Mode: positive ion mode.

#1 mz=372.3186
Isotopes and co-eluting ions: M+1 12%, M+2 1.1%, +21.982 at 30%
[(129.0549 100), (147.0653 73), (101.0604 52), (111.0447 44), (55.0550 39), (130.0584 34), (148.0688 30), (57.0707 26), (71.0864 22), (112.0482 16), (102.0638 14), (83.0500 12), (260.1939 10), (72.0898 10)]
[M+H]+ of C22H42O4, probably Di(2-ethylhexyl) adipate, CCCCC(CC)COC(=O)CCCCC(=O)OCC(CC)CCCC. Likely class: Fatty Acyls. The selected precursor is its M+1 isotope peak. Estimated probability 0.83. Retention 5.4 min.

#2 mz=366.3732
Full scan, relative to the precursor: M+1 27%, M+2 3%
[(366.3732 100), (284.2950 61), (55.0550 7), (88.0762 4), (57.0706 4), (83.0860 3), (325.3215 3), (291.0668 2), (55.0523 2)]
Small ions: 88.0762 C4H10NO+, 83.0860 C6H11+, 57.0706 C4H9+, 55.0550 C4H7+. Retention 7.7 min.

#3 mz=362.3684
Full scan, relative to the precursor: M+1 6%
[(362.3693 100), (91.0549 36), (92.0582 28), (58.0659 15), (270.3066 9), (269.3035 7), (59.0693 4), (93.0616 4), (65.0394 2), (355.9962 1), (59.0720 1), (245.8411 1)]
Small ions: 91.0549 C7H7+, 65.0394 C5H5+, 58.0659 C3H8N+. Retention 3.4 min.

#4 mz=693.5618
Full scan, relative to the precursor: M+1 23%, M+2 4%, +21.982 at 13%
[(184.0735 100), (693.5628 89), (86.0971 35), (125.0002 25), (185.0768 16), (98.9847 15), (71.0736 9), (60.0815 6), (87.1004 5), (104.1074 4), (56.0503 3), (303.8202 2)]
[M+H]+ of PC O-30:0, C38H78NO7P. The selected precursor is its M+1 isotope peak. Estimated probability 0.92. Retention 13.3 min.

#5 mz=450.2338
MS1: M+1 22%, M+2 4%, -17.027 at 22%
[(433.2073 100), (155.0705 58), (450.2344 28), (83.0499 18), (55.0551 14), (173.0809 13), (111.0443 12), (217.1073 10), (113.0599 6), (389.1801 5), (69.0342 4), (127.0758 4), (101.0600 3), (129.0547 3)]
Composition C20H36NO10+; not identified further. Retention 1.7 min.

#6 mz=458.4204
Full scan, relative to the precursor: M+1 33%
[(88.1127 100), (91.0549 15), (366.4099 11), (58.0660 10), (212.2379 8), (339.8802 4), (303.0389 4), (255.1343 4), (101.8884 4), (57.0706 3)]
Tentative composition C27H56NO4+. Estimated probability 0.74. Retention 5.5 min.
Possible structures (probability): CCCCC(=O)OCC(C)(CC)COC(CCC(C)(CC)NC(CC)CC)(OC)C(C)C as [M+H]+ (8%); 2-decoxy-2-tridecyl-1,3-dioxan-5-one, CCCCCCCCCCCCCC1(OCCCCCCCCCC)OCC(=O)CO1 as [M+NH4]+ (3%); none of these (89%)
Peaks: 58.0660 C3H8N+; 88.1127 C5H14N+; 91.0549 C7H7+; 212.2379 C14H30N+

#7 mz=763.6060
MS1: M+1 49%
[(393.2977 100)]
Composition C44H84NaO8+; not identified further. Another ion of the same compound would help confirm this. Retention 5.4 min.

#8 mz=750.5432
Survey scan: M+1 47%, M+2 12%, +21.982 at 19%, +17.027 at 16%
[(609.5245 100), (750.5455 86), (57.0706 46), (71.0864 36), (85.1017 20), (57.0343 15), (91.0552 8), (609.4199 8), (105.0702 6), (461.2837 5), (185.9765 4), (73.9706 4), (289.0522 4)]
Composition C43H77NO7P+; not identified further. Likely class: Glycerophospholipids. Estimated probability 0.96. Retention 13.6 min.
Peaks: 57.0343 C3H5O+; 57.0706 C4H9+; 71.0864 C5H11+; 85.1017 C6H13+; 91.0552 C7H7+; 105.0702 C8H9+; 461.2837 C27H42O4P+; 750.5455 precursor

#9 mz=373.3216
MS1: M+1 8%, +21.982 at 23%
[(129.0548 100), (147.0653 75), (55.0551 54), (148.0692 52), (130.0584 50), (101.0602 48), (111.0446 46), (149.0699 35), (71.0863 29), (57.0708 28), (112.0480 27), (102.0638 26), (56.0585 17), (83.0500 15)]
Small ions: 111.0446 C6H7O2+, 101.0602 C5H9O2+, 83.0500 C5H7O+, 71.0863 C5H11+. Retention 5.5 min.

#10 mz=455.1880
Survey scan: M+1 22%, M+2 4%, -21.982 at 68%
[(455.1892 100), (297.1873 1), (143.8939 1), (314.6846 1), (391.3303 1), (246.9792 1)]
Tentative composition C20H32NaO10+. Another ion of the same compound would help confirm this. Retention 0.2 min.

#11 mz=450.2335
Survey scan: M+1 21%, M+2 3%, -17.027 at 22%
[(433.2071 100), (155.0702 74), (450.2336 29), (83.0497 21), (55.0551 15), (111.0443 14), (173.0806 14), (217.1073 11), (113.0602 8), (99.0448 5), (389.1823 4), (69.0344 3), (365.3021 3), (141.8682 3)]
Tentative composition C20H36NO10+. This spectrum alone may not be enough to confirm it. Retention 5.0 min.

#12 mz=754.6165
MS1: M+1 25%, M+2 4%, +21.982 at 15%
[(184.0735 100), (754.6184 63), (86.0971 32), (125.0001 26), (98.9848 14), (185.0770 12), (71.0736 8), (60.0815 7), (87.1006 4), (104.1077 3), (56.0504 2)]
Small ions: 86.0971 C5H12N+, 60.0815 C3H10N+. Retention 13.3 min.

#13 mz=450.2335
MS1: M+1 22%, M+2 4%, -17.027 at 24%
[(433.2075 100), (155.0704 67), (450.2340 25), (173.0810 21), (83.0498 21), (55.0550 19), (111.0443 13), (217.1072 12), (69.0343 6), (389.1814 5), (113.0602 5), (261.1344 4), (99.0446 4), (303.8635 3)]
Composition C20H36NO10+; not identified further. Likely class: Carboxylic acids and derivatives. Estimated probability 0.99. Retention 0.7 min.
Peaks: 55.0550 C4H7+; 69.0343 C4H5O+; 83.0498 C5H7O+; 111.0443 C6H7O2+; 113.0602 C6H9O2+; 155.0704 C8H11O3+; 173.0810 C8H13O4+; 450.2340 precursor

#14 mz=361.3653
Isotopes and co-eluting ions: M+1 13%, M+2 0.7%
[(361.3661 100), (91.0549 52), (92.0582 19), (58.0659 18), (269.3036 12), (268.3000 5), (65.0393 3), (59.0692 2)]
[M]+ of C25H46N: Cetalkonium, CCCCCCCCCCCCCCCC[N+](C)(C)Cc1ccccc1, or an isomer much like it. Likely class: Benzene and substituted derivatives. The selected precursor is its M+1 isotope peak. Estimated probability 0.90. Retention 3.4 min.

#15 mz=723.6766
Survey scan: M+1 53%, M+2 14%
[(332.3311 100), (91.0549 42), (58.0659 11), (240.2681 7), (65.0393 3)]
Small ions: 91.0549 C7H7+, 58.0659 C3H8N+. Retention 2.6 min.

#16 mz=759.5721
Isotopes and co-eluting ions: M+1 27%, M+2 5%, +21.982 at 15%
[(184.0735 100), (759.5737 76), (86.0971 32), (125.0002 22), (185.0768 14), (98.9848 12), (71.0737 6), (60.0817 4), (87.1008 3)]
[M+H]+ of PC 34:2, C42H80NO8P. The selected precursor is its M+1 isotope peak. Estimated probability 0.93. Retention 12.4 min.

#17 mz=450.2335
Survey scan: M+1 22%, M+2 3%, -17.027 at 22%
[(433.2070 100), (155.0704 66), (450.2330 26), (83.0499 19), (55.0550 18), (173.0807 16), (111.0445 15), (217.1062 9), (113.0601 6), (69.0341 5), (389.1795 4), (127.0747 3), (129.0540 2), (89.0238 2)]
Small ions: 113.0601 C6H9O2+, 111.0445 C6H7O2+, 83.0499 C5H7O+, 69.0341 C4H5O+, 55.0550 C4H7+. Retention 3.4 min.

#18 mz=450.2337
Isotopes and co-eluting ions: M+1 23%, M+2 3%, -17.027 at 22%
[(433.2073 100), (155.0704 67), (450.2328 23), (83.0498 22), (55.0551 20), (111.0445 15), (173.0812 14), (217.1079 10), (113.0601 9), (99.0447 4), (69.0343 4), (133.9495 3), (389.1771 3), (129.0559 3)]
Composition C20H36NO10+; not identified further. Likely class: Carboxylic acids and derivatives. Estimated probability 0.99. Retention 4.2 min.
Peaks: 55.0551 C4H7+; 83.0498 C5H7O+; 111.0445 C6H7O2+; 113.0601 C6H9O2+; 155.0704 C8H11O3+; 173.0812 C8H13O4+; 217.1079 C10H17O5+; 450.2328 precursor

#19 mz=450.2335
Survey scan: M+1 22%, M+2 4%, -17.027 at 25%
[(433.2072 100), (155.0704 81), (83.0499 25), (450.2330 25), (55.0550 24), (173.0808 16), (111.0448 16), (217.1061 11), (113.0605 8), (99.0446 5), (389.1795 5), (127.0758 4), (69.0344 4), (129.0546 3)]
Composition C20H36NO10+; not identified further. Likely class: Carboxylic acids and derivatives. Estimated probability 0.99. Retention 0.3 min.
Peaks: 55.0550 C4H7+; 83.0499 C5H7O+; 99.0446 C5H7O2+; 111.0448 C6H7O2+; 113.0605 C6H9O2+; 127.0758 C7H11O2+; 155.0704 C8H11O3+; 450.2330 precursor

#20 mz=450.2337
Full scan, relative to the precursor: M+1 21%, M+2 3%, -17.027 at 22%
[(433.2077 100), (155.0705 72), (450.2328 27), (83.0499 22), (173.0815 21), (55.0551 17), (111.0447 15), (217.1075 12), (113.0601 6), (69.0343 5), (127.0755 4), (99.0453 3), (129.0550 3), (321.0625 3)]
Composition C20H36NO10+; not identified further. Likely class: Carboxylic acids and derivatives. Estimated probability 0.99. Retention 5.6 min.
Peaks: 55.0551 C4H7+; 69.0343 C4H5O+; 83.0499 C5H7O+; 111.0447 C6H7O2+; 113.0601 C6H9O2+; 155.0705 C8H11O3+; 173.0815 C8H13O4+; 217.1075 C10H17O5+; 450.2328 precursor

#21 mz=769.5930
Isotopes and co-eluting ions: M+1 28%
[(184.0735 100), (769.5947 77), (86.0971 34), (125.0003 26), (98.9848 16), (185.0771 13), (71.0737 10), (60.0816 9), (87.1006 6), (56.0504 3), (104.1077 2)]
Likely the lipid PC O-36:4 (C44H82NO7P, [M+H]+). The selected precursor is its M+1 isotope peak. Estimated probability 0.90. Retention 13.5 min.

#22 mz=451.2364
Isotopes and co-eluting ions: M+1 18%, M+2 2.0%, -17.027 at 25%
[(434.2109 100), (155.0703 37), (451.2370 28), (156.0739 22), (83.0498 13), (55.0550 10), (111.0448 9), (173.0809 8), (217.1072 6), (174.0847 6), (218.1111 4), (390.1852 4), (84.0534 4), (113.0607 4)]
Composition C20H36NO10+; not identified further. The selected precursor is its M+1 isotope peak. Retention 0.4 min.

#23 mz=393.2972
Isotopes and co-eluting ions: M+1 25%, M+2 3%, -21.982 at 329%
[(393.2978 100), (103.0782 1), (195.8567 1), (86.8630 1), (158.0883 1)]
Composition C22H42NaO4+; not identified further. Another ion of the same compound would help confirm this. Retention 5.4 min.

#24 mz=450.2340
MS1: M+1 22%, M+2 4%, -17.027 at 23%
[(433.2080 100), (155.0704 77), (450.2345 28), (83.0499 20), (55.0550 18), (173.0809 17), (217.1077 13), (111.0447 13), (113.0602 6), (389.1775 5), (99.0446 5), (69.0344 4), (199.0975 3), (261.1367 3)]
Composition C20H36NO10+; not identified further. Likely class: Carboxylic acids and derivatives. Estimated probability 0.99. Retention 2.4 min.
Peaks: 55.0550 C4H7+; 83.0499 C5H7O+; 99.0446 C5H7O2+; 111.0447 C6H7O2+; 113.0602 C6H9O2+; 155.0704 C8H11O3+; 173.0809 C8H13O4+; 217.1077 C10H17O5+; 450.2345 precursor

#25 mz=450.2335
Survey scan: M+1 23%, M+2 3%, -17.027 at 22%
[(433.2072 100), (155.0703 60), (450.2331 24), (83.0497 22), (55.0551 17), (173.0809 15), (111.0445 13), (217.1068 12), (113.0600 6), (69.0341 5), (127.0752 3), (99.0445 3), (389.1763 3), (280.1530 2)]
Composition C20H36NO10+; not identified further. This scan alone may not settle the call. Retention 3.0 min.

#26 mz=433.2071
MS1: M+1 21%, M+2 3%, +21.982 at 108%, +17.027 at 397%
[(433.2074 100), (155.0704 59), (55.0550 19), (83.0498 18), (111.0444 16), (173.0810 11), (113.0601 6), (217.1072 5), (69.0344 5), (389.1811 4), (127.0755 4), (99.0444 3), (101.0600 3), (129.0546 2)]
Tentative composition C20H33O10+. Likely class: Carboxylic acids and derivatives. Estimated probability 0.80. Retention 0.3 min.
Possible structures (probability): 1,4,7,14,17,20-hexaoxacyclohexacosane-8,13,21,26-tetrone, O=C1CCCCC(=O)OCCOCCOC(=O)CCCCC(=O)OCCOCCO1 as [M+H]+ (50%); Lactone G (AA-DEG), O=C1CCCCC(=O)OCCOCCO1 as [2M+H]+ (4%); none of these (46%)
Peaks: 55.0550 C4H7+; 69.0344 C4H5O+; 83.0498 C5H7O+; 99.0444 C5H7O2+; 101.0600 C5H9O2+; 111.0444 C6H7O2+; 113.0601 C6H9O2+; 127.0755 C7H11O2+; 129.0546 C6H9O3+; 155.0704 C8H11O3+; 173.0810 C8H13O4+; 433.2074 precursor

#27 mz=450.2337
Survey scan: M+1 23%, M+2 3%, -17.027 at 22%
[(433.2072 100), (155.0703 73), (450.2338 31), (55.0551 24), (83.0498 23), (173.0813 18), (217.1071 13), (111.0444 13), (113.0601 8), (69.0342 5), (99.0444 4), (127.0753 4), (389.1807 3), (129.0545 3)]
Tentative composition C20H36NO10+. This scan alone may not settle the call. Estimated probability 0.88. Retention 4.6 min.
Peaks: 55.0551 C4H7+; 69.0342 C4H5O+; 83.0498 C5H7O+; 99.0444 C5H7O2+; 111.0444 C6H7O2+; 113.0601 C6H9O2+; 155.0703 C8H11O3+; 173.0813 C8H13O4+; 450.2338 precursor

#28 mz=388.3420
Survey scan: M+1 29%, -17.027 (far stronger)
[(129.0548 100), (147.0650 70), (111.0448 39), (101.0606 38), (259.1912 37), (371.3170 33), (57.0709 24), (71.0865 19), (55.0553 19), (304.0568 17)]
[M+NH4]+ of C22H42O4, probably Di(2-ethylhexyl) adipate, CCCCC(CC)COC(=O)CCCCC(=O)OCC(CC)CCCC. Likely class: Fatty Acyls. Estimated probability 0.90. Retention 5.4 min.
Possible structures for C22H42O4 [M+NH4]+ (probability): Di(2-ethylhexyl) adipate, CCCCC(CC)COC(=O)CCCCC(=O)OCC(CC)CCCC (90%); none of these (10%)
Peaks: 55.0553 C4H7+; 57.0709 C4H9+ (piece *CCCC); 71.0865 C5H11+; 101.0606 C5H9O2+; 111.0448 C6H7O2+; 129.0548 C6H9O3+; 259.1912 C14H27O4+ (piece *OC(=O)CCCCC(=O)OCC(CC)CCCC); 371.3170 C22H43O4+ (loss of NH3)

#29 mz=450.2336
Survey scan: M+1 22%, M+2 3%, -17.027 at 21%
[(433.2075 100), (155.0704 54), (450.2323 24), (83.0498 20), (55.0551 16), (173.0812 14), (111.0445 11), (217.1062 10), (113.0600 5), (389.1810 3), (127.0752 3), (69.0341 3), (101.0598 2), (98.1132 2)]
Composition C20H36NO10+; not identified further. Likely class: Carboxylic acids and derivatives. Estimated probability 0.99. Retention 3.8 min.
Peaks: 55.0551 C4H7+; 83.0498 C5H7O+; 111.0445 C6H7O2+; 113.0600 C6H9O2+; 155.0704 C8H11O3+; 173.0812 C8H13O4+; 450.2323 precursor

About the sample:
Source: Mus musculus
Instrument: Thermo Q Exactive HF hybrid Orbitrap
Material: Cultured cells
Treatment: vehicle
Sample metadata: chromatography: HILIC; WatersTM CSH-C18 (2.1 x100 mm, 1.7 μm); vehicle: Vehicle
Title: Targeting Pancreatic Cancer Metabolic Dependencies through Glutamine Antagonism (Lipidomics mus musculus)
Repository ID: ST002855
